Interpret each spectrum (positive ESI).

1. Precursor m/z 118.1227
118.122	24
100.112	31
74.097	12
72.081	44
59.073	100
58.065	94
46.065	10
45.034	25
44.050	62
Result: [M+H]+ of C6H15NO, probably N,N-Diethylethanolamine, CCN(CC)CCO. tR 3937 s.
Assigned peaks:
44.050 = C2H6N+
45.034 = C2H5O+
46.065 = C2H8N+
58.065 = C3H8N+
72.081 = C4H10N+
74.097 = C4H12N+
100.112 = C6H14N+
118.122 = C6H16NO+ precursor
Structure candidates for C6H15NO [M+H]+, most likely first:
N,N-Diethylethanolamine, CCN(CC)CCO 80%
not listed 20%

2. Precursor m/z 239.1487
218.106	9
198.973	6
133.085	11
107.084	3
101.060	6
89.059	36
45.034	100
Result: Likely pentaethylene glycol, OCCOCCOCCOCCOCCO or a close isomer (C10H22O6, [M+H]+). tR 3987 s.
Assigned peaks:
45.034 = C2H5O+
89.059 = C4H9O2+
101.060 = C5H9O2+
133.085 = C6H13O3+
Structure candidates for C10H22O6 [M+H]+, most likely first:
pentaethylene glycol, OCCOCCOCCOCCOCCO 33%
not listed 67%

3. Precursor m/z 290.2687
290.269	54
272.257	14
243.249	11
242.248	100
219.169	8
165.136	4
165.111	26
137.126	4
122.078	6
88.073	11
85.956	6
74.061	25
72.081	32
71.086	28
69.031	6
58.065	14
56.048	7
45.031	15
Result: C16H36NO3+; most likely C16H35NO3 as [M+H]+. No structure assigned. tR 3927 s.
Assigned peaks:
56.048 = C3H6N+
58.065 = C3H8N+
71.086 = C5H11+
72.081 = C4H10N+
74.061 = C3H8NO+
242.248 = C15H32NO+
272.257 = C16H34NO2+
290.269 = C16H36NO3+ precursor

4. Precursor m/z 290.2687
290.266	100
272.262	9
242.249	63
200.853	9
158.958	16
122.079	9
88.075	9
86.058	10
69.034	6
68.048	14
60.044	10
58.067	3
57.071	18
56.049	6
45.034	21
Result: Candidate ion formulas, none certain: C16H36NO3+ (score 0.58, explains 54%). Assuming C16H36NO3+: peaks explained: 242.249 C15H32NO+, 88.075 C4H10NO+, 69.034 C4H5O+, 60.044 C2H6NO+, 57.071 C4H9+, 56.049 C3H6N+, 45.034 C2H5O+. tR 3961 s.

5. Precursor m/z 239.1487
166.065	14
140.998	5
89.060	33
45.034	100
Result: [M+H]+ of C10H22O6; best candidate, uncertain: pentaethylene glycol, OCCOCCOCCOCCOCCO. A better scan would help confirm this. tR 3956 s.
Assigned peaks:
45.034 = C2H5O+
89.060 = C4H9O2+
Structure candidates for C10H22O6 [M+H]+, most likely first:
pentaethylene glycol, OCCOCCOCCOCCOCCO 61%
not listed 39%

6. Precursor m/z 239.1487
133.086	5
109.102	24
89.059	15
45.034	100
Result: [M+H]+ of C10H22O6, probably pentaethylene glycol, OCCOCCOCCOCCOCCO. tR 4021 s.
Assigned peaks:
45.034 = C2H5O+
89.059 = C4H9O2+ (piece *CCOCCO)
109.102 = C8H13+
133.086 = C6H13O3+ (piece *CCOCCOCCO)
Structure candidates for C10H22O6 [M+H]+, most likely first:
pentaethylene glycol, OCCOCCOCCOCCOCCO 81%
not listed 19%

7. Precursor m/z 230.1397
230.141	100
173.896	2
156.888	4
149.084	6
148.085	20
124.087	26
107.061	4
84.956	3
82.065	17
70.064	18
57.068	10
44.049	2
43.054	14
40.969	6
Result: Composition C12H16N5+; not identified further. A better scan would help confirm this. tR 4005 s.

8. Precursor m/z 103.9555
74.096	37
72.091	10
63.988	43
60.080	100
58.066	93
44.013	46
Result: Not annotated. tR 3999 s.

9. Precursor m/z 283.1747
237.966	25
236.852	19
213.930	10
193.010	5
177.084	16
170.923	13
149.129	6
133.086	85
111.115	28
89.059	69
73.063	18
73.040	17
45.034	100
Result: C12H27O7+; most likely C12H26O7 as [M+H]+. No structure assigned. A better scan would help confirm this. tR 3923 s.
Assigned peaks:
45.034 = C2H5O+
89.059 = C4H9O2+
133.086 = C6H13O3+
Structure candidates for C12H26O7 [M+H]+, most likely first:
Hexaethylene glycol, OCCOCCOCCOCCOCCOCCO 31%
not listed 69%

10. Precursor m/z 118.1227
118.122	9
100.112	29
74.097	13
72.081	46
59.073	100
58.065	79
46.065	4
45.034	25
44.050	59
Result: [M+H]+ of C6H15NO, probably N,N-Diethylethanolamine, CCN(CC)CCO. tR 3969 s.
Assigned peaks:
44.050 = C2H6N+
45.034 = C2H5O+
46.065 = C2H8N+
58.065 = C3H8N+
72.081 = C4H10N+
74.097 = C4H12N+
100.112 = C6H14N+
118.122 = C6H16NO+ precursor
Structure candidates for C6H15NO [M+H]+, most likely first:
N,N-Diethylethanolamine, CCN(CC)CCO 80%
not listed 20%

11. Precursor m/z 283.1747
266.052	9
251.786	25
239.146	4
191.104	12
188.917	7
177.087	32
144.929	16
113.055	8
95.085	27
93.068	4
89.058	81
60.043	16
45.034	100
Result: Best ion formula, uncertain: C12H27O7+. The call may need more than this one scan. Some main peaks are unassigned, so the spectrum may be mixed. tR 3977 s.

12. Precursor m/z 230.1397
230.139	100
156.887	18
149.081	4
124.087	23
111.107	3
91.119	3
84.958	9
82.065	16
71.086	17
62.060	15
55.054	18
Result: Best ion formula, uncertain: C12H16N5+. A better scan would help confirm this. tR 3969 s.
Assigned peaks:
55.054 = C4H7+
71.086 = C5H11+
82.065 = C5H8N+
124.087 = C6H10N3+
149.081 = C7H9N4+
230.139 = C12H16N5+ precursor

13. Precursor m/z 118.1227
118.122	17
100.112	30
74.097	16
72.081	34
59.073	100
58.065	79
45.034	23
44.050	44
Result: [M+H]+ of C6H15NO, probably N,N-Diethylethanolamine, CCN(CC)CCO. tR 4002 s.
Assigned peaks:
44.050 = C2H6N+
45.034 = C2H5O+
58.065 = C3H8N+
72.081 = C4H10N+
74.097 = C4H12N+
100.112 = C6H14N+
118.122 = C6H16NO+ precursor
Structure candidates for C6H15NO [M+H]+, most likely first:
N,N-Diethylethanolamine, CCN(CC)CCO 80%
not listed 20%

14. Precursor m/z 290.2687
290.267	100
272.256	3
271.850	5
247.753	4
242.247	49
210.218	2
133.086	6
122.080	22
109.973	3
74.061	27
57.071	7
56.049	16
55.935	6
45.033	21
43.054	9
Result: [M+H]+ of C16H35NO3; a weak lead is N,N-bis(2-hydroxyethyl)dodecan-1-amine oxide, CCCCCCCCCCCC[N+]([O-])(CCO)CCO or something close to it. tR 3993 s.
Assigned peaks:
43.054 = C3H7+
45.033 = C2H5O+
56.049 = C3H6N+
57.071 = C4H9+
122.080 = C4H12NO3+
242.247 = C15H32NO+
290.267 = C16H36NO3+ precursor
Structure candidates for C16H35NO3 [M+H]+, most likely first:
N,N-bis(2-hydroxyethyl)dodecan-1-amine oxide, CCCCCCCCCCCC[N+]([O-])(CCO)CCO 38%
not listed 62%

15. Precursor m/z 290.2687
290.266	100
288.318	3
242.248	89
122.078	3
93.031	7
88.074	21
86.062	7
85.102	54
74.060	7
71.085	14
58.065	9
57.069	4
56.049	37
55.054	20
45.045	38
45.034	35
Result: Fragments with one fitting formula: 85.102 C6H13+, 74.060 C3H8NO+, 71.085 C5H11+, 58.065 C3H8N+, 56.049 C3H6N+, 55.054 C4H7+, 45.034 C2H5O+. tR 4025 s.

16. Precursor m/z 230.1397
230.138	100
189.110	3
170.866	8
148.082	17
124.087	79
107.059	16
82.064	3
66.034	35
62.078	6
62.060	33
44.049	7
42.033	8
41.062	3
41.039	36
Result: Candidate ion formulas, none certain: C11H20NO4+ (score 0.57, explains 64%). Assuming C11H20NO4+: assigned ions: 82.064 C5H8N+, 66.034 C4H4N+, 62.060 C2H8NO+, 44.049 C2H6N+, 42.033 C2H4N+, 41.039 C3H5+. tR 3932 s.

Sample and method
Sample origin: Homo sapiens
MS platform: 6545 Q-TOF LC/MS
Run details: dose: 8 uL injection
Project: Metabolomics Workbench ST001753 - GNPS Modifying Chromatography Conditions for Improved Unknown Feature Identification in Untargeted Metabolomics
